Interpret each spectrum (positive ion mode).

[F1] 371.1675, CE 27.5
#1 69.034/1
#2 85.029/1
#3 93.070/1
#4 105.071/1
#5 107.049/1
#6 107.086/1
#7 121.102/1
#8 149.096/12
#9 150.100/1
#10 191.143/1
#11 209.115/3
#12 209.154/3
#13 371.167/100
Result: Tentative composition C16H28NaO8+. (p = 0.54).
Peaks: m/z 69.034 C4H5O+; m/z 85.029 C4H5O2+; m/z 93.070 C7H9+; m/z 105.071 C8H9+; m/z 107.049 C7H7O+; m/z 107.086 C8H11+; m/z 121.102 C9H13+; m/z 149.096 C10H13O+; m/z 191.143 C13H19O+; m/z 209.115 C10H18NaO3+; m/z 209.154 C13H21O2+; m/z 371.167 precursor

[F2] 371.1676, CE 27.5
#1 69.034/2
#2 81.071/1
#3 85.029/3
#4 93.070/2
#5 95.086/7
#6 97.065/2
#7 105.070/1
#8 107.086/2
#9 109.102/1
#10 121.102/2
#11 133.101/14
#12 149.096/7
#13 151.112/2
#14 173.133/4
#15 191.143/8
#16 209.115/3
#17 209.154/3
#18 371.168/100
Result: Tentative formulas, best first: C22H27O3S+ 0.27; C16H28NaO8+ 0.17. Neutral losses: C6H10O5 to 209.115. Low-mass fragments fit 173.133 C13H17+, 151.112 C10H15O+, 149.096 C10H13O+, 133.101 C10H13+, 121.102 C9H13+, 109.102 C8H13+, 107.086 C8H11+, 105.070 C8H9+, 97.065 C6H9O+, 95.086 C7H11+, 93.070 C7H9+, 85.029 C4H5O2+.

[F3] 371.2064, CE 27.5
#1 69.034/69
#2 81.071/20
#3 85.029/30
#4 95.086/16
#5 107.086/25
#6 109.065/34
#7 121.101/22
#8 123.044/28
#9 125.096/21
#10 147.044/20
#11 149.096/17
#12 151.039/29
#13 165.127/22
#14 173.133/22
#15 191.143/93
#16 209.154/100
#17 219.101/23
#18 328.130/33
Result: C19H31O7+; most likely C19H30O7 as [M+H]+. No structure assigned. (p = 0.87).
Peaks: m/z 69.034 C4H5O+; m/z 81.071 C6H9+; m/z 85.029 C4H5O2+; m/z 95.086 C7H11+; m/z 107.086 C8H11+; m/z 109.065 C7H9O+; m/z 121.101 C9H13+; m/z 123.044 C7H7O2+; m/z 125.096 C8H13O+; m/z 147.044 C9H7O2+; m/z 149.096 C10H13O+; m/z 151.039 C8H7O3+; m/z 165.127 C11H17O+; m/z 173.133 C13H17+; m/z 191.143 C13H19O+; m/z 209.154 C13H21O2+

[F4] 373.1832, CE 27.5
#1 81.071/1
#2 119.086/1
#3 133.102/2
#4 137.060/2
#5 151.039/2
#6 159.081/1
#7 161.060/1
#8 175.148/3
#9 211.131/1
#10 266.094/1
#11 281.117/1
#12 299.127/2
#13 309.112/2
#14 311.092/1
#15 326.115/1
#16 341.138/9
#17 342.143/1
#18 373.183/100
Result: Neutral losses: C6H10O5 to 211.131. Low-mass fragments fit 151.039 C8H7O3+, 133.102 C10H13+, 119.086 C9H11+.

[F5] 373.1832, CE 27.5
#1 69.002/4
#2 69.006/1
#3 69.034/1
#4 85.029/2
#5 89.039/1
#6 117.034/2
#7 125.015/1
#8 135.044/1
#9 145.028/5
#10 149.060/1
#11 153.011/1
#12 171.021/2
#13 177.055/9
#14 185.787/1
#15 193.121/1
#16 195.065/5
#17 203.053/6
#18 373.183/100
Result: Tentative formulas, best first: C16H30NaO8+ 0.66. The first would be C16H30O8 as [M+Na]+. If C16H30NaO8+: peaks explained: 203.053 C6H12NaO6+, 195.065 C10H11O4+, 193.121 C10H18NaO2+, 177.055 C10H9O3+, 149.060 C9H9O2+, 145.028 C9H5O2+, 135.044 C8H7O2+, 117.034 C8H5O+, 89.039 C7H5+, 85.029 C4H5O2+, 69.034 C4H5O+. Neutral losses: C6H12O6 to 193.121.

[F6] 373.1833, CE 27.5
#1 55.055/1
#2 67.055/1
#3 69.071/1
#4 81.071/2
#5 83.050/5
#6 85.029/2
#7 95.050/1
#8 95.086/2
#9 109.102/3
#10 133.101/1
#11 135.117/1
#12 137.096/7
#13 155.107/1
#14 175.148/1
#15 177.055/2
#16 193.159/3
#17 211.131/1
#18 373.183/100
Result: Neutral losses: C6H10O5 to 211.131. Low-mass fragments fit 155.107 C9H15O2+, 137.096 C9H13O+, 135.117 C10H15+, 133.101 C10H13+, 109.102 C8H13+, 95.086 C7H11+, 95.050 C6H7O+, 85.029 C4H5O2+.

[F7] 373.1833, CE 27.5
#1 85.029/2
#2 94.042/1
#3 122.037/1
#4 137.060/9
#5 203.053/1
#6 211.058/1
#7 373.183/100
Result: Tentative formulas, best first: C22H29O3S+ 0.56; C16H30NaO8+ 0.31. If C22H29O3S+: fragment formulas: 211.058 C14H11S+, 203.053 C12H11OS+, 137.060 C8H9O2+, 85.029 C4H5O2+.

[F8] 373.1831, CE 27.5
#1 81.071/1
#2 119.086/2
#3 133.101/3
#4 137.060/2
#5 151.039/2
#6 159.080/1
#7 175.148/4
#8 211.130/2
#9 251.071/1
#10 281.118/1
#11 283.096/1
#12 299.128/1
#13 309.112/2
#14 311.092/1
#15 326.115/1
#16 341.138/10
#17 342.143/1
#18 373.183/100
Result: Neutral losses: C6H10O5 to 211.130. Low-mass fragments fit 151.039 C8H7O3+, 133.101 C10H13+, 119.086 C9H11+, 81.071 C6H9+.

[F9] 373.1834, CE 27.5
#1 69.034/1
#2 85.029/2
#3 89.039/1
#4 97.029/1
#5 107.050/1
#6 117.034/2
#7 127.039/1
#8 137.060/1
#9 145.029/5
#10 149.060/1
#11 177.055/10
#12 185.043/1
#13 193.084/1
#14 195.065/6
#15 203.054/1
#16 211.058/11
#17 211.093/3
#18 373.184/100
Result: Tentative formulas, best first: C16H30NaO8+ 0.62. The first would be C16H30O8 as [M+Na]+. If C16H30NaO8+: fragments: 211.058 C8H12NaO5+, 203.054 C6H12NaO6+, 195.065 C10H11O4+, 193.084 C9H14NaO3+, 185.043 C6H10NaO5+, 177.055 C10H9O3+, 149.060 C9H9O2+, 145.029 C9H5O2+, 137.060 C8H9O2+, 127.039 C6H7O3+, 117.034 C8H5O+, 107.050 C7H7O+, 97.029 C5H5O2+, 89.039 C7H5+, 85.029 C4H5O2+, 69.034 C4H5O+.

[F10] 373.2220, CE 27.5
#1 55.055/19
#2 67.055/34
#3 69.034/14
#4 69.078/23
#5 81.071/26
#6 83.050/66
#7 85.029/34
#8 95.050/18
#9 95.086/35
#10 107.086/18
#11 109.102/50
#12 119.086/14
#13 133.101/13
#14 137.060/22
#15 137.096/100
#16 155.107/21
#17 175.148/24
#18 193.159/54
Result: C19H33O7+; most likely C19H32O7 as [M+H]+. No structure assigned. Likely class: Fatty Acyls. (p = 0.81).
Peaks: m/z 55.055 C4H7+; m/z 67.055 C5H7+; m/z 69.034 C4H5O+; m/z 81.071 C6H9+; m/z 83.050 C5H7O+; m/z 85.029 C4H5O2+; m/z 95.050 C6H7O+; m/z 95.086 C7H11+; m/z 107.086 C8H11+; m/z 109.102 C8H13+; m/z 119.086 C9H11+; m/z 133.101 C10H13+; m/z 137.060 C8H9O2+; m/z 137.096 C9H13O+; m/z 155.107 C9H15O2+; m/z 175.148 C13H19+; m/z 193.159 C13H21O+

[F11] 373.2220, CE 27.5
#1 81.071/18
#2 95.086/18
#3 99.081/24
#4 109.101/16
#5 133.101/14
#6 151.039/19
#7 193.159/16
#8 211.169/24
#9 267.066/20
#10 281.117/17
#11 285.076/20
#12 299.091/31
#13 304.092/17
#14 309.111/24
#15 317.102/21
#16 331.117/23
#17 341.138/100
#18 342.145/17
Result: Neutral losses: C6H10O5 to 211.169, C6H12O6 to 193.159. Low-mass fragments fit 133.101 C10H13+, 109.101 C8H13+, 99.081 C6H11O+.

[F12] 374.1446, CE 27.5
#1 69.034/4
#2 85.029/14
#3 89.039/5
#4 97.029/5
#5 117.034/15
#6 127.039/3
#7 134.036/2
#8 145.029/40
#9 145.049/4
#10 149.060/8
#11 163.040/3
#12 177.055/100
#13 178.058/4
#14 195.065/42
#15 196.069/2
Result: Tentatively COc1cc(C=CC(=O)O)ccc1OC1OC(CO)C(O)C(O)C1O or a related isomer (C16H20O9, [M+NH4]+). Likely class: Organooxygen compounds. (p = 0.61).
Peaks: m/z 69.034 C4H5O+; m/z 85.029 C4H5O2+; m/z 89.039 C7H5+; m/z 97.029 C5H5O2+; m/z 117.034 C8H5O+; m/z 145.029 C9H5O2+; m/z 149.060 C9H9O2+; m/z 177.055 C10H9O3+; m/z 195.065 C10H11O4+
Candidates for C16H20O9 [M+NH4]+, with the chance of each: 61% COc1cc(C=CC(=O)O)ccc1OC1OC(CO)C(O)C(O)C1O; 12% Feruloyl Hexoside, COc1cc(C=CC(=O)OC2OC(CO)C(O)C(O)C2O)ccc1O; 27% something else

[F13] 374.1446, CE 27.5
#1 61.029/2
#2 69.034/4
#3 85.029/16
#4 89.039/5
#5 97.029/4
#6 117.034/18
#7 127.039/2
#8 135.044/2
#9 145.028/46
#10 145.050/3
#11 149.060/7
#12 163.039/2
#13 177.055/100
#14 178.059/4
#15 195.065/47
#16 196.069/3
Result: Tentatively COc1cc(C=CC(=O)O)ccc1OC1OC(CO)C(O)C(O)C1O or a related isomer (C16H20O9, [M+NH4]+). Likely class: Organooxygen compounds. (p = 0.61).
Peaks: m/z 85.029 C4H5O2+; m/z 89.039 C7H5+; m/z 97.029 C5H5O2+; m/z 117.034 C8H5O+; m/z 145.028 C9H5O2+; m/z 149.060 C9H9O2+; m/z 177.055 C10H9O3+; m/z 195.065 C10H11O4+
Candidates for C16H20O9 [M+NH4]+, with the chance of each: 61% COc1cc(C=CC(=O)O)ccc1OC1OC(CO)C(O)C(O)C1O; 12% Feruloyl Hexoside, COc1cc(C=CC(=O)OC2OC(CO)C(O)C(O)C2O)ccc1O; 27% something else

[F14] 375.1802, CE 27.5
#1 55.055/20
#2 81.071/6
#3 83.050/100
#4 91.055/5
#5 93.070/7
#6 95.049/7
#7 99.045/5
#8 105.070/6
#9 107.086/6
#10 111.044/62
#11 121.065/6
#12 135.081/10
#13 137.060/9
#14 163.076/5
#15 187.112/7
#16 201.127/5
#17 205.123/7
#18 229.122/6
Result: C21H27O6+; most likely C21H26O6 as [M+H]+. No structure assigned. (p = 0.84).
Peaks: m/z 55.055 C4H7+; m/z 81.071 C6H9+; m/z 83.050 C5H7O+; m/z 91.055 C7H7+; m/z 93.070 C7H9+; m/z 95.049 C6H7O+; m/z 99.045 C5H7O2+; m/z 105.070 C8H9+; m/z 107.086 C8H11+; m/z 111.044 C6H7O2+; m/z 121.065 C8H9O+; m/z 135.081 C9H11O+; m/z 137.060 C8H9O2+; m/z 163.076 C10H11O2+; m/z 187.112 C13H15O+; m/z 205.123 C13H17O2+; m/z 229.122 C15H17O2+

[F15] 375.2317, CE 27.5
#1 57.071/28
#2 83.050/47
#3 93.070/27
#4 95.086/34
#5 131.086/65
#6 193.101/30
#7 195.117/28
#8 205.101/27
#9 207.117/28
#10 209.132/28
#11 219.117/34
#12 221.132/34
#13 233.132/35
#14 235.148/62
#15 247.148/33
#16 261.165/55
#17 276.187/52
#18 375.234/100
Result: Tentative formulas, best first: C26H31O2+ 0.81. If C26H31O2+: fragments: 261.165 C20H21+, 247.148 C19H19+, 235.148 C18H19+, 233.132 C18H17+, 221.132 C17H17+, 219.117 C17H15+, 207.117 C16H15+, 205.101 C16H13+, 195.117 C15H15+, 193.101 C15H13+, 131.086 C10H11+, 95.086 C7H11+, 93.070 C7H9+, 83.050 C5H7O+, 57.071 C4H9+.

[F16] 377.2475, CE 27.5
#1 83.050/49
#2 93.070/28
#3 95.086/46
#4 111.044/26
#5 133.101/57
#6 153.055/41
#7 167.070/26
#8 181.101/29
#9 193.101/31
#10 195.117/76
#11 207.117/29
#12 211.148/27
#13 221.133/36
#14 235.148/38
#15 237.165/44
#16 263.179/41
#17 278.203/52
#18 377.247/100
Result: Tentative composition C26H33O2+. (p = 0.65).
Peaks: m/z 83.050 C5H7O+; m/z 93.070 C7H9+; m/z 95.086 C7H11+; m/z 111.044 C6H7O2+; m/z 133.101 C10H13+; m/z 181.101 C14H13+; m/z 193.101 C15H13+; m/z 195.117 C15H15+; m/z 207.117 C16H15+; m/z 211.148 C16H19+; m/z 221.133 C17H17+; m/z 235.148 C18H19+; m/z 263.179 C20H23+; m/z 278.203 C21H26+•; m/z 377.247 precursor

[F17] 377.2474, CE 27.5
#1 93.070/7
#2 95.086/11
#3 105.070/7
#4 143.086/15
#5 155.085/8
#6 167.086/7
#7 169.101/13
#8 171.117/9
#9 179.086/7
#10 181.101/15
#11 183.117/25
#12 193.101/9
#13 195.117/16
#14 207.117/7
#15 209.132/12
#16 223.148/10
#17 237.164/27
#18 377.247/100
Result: Tentative composition C26H33O2+. (p = 0.65).
Peaks: m/z 93.070 C7H9+; m/z 95.086 C7H11+; m/z 105.070 C8H9+; m/z 143.086 C11H11+; m/z 155.085 C12H11+; m/z 167.086 C13H11+; m/z 169.101 C13H13+; m/z 171.117 C13H15+; m/z 179.086 C14H11+; m/z 181.101 C14H13+; m/z 183.117 C14H15+; m/z 193.101 C15H13+; m/z 195.117 C15H15+; m/z 207.117 C16H15+; m/z 209.132 C16H17+; m/z 223.148 C17H19+; m/z 237.164 C18H21+; m/z 377.247 precursor

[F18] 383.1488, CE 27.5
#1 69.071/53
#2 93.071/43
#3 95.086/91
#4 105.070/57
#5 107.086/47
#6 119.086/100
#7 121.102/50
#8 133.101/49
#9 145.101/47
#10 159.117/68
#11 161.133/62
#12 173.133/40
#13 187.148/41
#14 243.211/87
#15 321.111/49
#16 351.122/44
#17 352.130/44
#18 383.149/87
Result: Tentative composition C22H23O6+. (p = 0.81).
Peaks: m/z 69.071 C5H9+; m/z 93.071 C7H9+; m/z 95.086 C7H11+; m/z 105.070 C8H9+; m/z 107.086 C8H11+; m/z 119.086 C9H11+; m/z 121.102 C9H13+; m/z 133.101 C10H13+; m/z 145.101 C11H13+; m/z 159.117 C12H15+; m/z 161.133 C12H17+; m/z 173.133 C13H17+; m/z 187.148 C14H19+; m/z 351.122 C21H19O5+ (CH4O lost); m/z 352.130 C21H20O5+•; m/z 383.149 precursor

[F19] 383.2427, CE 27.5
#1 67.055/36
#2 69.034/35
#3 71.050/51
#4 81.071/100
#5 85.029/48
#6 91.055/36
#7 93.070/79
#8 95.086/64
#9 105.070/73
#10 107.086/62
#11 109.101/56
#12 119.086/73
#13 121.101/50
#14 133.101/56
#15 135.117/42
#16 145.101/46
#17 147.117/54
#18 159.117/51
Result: C21H35O6+; most likely C21H34O6 as [M+H]+. No structure assigned. Likely class: Prenol lipids. (p = 0.77).
Peaks: m/z 67.055 C5H7+; m/z 69.034 C4H5O+; m/z 71.050 C4H7O+; m/z 81.071 C6H9+; m/z 85.029 C4H5O2+; m/z 91.055 C7H7+; m/z 93.070 C7H9+; m/z 95.086 C7H11+; m/z 105.070 C8H9+; m/z 107.086 C8H11+; m/z 109.101 C8H13+; m/z 119.086 C9H11+; m/z 121.101 C9H13+; m/z 133.101 C10H13+; m/z 135.117 C10H15+; m/z 145.101 C11H13+; m/z 147.117 C11H15+; m/z 159.117 C12H15+

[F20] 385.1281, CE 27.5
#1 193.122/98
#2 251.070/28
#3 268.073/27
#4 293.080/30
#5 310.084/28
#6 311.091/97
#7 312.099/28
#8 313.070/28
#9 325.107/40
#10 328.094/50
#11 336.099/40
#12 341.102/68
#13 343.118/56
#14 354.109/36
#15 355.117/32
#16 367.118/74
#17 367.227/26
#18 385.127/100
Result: The ion is C21H21O7+. (p = 1.00).
Peaks: m/z 251.070 C16H11O3+; m/z 268.073 C16H12O4+•; m/z 293.080 C18H13O4+ (C3H8O3 lost); m/z 310.084 C18H14O5+•; m/z 311.091 C18H15O5+ (C3H6O2 lost); m/z 325.107 C19H17O5+ (C2H4O2 lost); m/z 328.094 C18H16O6+•; m/z 336.099 C20H16O5+•; m/z 341.102 C19H17O6+ (C2H4O lost); m/z 343.118 C19H19O6+ (C2H2O lost); m/z 367.118 C21H19O6+ (H2O lost); m/z 385.127 precursor

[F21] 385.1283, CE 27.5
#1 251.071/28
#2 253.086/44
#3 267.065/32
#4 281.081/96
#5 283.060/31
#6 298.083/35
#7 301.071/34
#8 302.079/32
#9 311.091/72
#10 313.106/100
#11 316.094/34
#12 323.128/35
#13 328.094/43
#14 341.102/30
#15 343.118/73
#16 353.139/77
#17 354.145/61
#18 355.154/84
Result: The ion is C21H21O7+. (p = 1.00).
Peaks: m/z 251.071 C16H11O3+; m/z 253.086 C16H13O3+; m/z 267.065 C16H11O4+; m/z 281.081 C17H13O4+; m/z 283.060 C16H11O5+; m/z 298.083 C17H14O5+•; m/z 301.071 C16H13O6+ (C5H8O lost); m/z 302.079 C16H14O6+•; m/z 311.091 C18H15O5+ (C3H6O2 lost); m/z 316.094 C17H16O6+•; m/z 323.128 C20H19O4+ (CH2O3 lost); m/z 328.094 C18H16O6+•; m/z 341.102 C19H17O6+ (C2H4O lost); m/z 343.118 C19H19O6+ (C2H2O lost)

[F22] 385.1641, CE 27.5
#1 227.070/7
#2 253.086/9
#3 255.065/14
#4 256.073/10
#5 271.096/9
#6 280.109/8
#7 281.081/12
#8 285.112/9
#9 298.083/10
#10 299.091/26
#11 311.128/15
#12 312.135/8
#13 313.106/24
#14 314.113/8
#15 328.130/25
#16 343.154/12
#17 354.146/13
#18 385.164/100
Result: Tentative composition C22H25O6+. (p = 0.52).
Peaks: m/z 227.070 C14H11O3+; m/z 253.086 C16H13O3+; m/z 255.065 C15H11O4+; m/z 256.073 C15H12O4+•; m/z 280.109 C18H16O3+•; m/z 281.081 C17H13O4+; m/z 285.112 C17H17O4+; m/z 299.091 C17H15O5+ (C5H10O lost); m/z 311.128 C19H19O4+ (C3H6O2 lost); m/z 343.154 C20H23O5+ (C2H2O lost); m/z 354.146 C21H22O5+•; m/z 385.164 precursor

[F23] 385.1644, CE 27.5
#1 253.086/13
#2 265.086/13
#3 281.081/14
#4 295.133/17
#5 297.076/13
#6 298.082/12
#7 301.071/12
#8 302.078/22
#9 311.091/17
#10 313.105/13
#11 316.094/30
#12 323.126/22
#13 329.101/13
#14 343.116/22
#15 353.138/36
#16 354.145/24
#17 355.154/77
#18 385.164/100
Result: Tentatively COc1c(O)cc2c(c1OC)-c1c(cc3c(c1OC)OCO3)CC(C)C(C)(O)C2 or a related isomer (C22H26O7, [M+H-H2O]+). Likely class: Tannins. (p = 0.50).
Peaks: m/z 253.086 C16H13O3+; m/z 265.086 C17H13O3+; m/z 281.081 C17H13O4+; m/z 295.133 C19H19O3+ (C3H6O3 lost); m/z 297.076 C17H13O5+ (C5H12O lost); m/z 301.071 C16H13O6+ (C6H12 lost); m/z 302.078 C16H14O6+•; m/z 311.091 C18H15O5+ (C4H10O lost); m/z 316.094 C17H16O6+•; m/z 353.138 C21H21O5+ (CH4O lost); m/z 355.154 C21H23O5+ (CH2O lost); m/z 385.164 precursor

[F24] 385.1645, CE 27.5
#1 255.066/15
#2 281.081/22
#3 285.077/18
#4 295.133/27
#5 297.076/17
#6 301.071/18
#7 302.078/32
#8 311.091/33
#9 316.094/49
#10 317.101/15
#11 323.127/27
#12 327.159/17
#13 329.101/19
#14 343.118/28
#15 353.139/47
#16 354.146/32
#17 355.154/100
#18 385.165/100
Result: Tentatively COc1c(O)cc2c(c1OC)-c1c(cc3c(c1OC)OCO3)CC(C)C(C)(O)C2 or a related isomer (C22H26O7, [M+H-H2O]+). Likely class: Tannins. (p = 0.50).
Peaks: m/z 255.066 C15H11O4+; m/z 281.081 C17H13O4+; m/z 285.077 C16H13O5+; m/z 295.133 C19H19O3+ (C3H6O3 lost); m/z 297.076 C17H13O5+ (C5H12O lost); m/z 301.071 C16H13O6+ (C6H12 lost); m/z 302.078 C16H14O6+•; m/z 311.091 C18H15O5+ (C4H10O lost); m/z 316.094 C17H16O6+•; m/z 327.159 C20H23O4+ (C2H2O2 lost); m/z 343.118 C19H19O6+ (C3H6 lost); m/z 353.139 C21H21O5+ (CH4O lost); m/z 354.146 C21H22O5+•; m/z 355.154 C21H23O5+ (CH2O lost); m/z 385.165 precursor

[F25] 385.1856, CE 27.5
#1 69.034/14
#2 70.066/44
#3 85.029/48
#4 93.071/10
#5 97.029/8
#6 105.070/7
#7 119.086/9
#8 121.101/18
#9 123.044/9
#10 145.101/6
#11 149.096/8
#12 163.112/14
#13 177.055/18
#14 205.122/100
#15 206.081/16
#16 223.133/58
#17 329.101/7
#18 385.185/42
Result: Neutral losses: C6H10O5 to 223.133, C6H12O6 to 205.122. Low-mass fragments fit 163.112 C11H15O+, 149.096 C10H13O+, 145.101 C11H13+, 123.044 C7H7O2+, 121.101 C9H13+, 119.086 C9H11+, 105.070 C8H9+, 97.029 C5H5O2+, 85.029 C4H5O2+.

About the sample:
Study organism: Schisandra chinensis
Acquired on: Q Exactive
Title: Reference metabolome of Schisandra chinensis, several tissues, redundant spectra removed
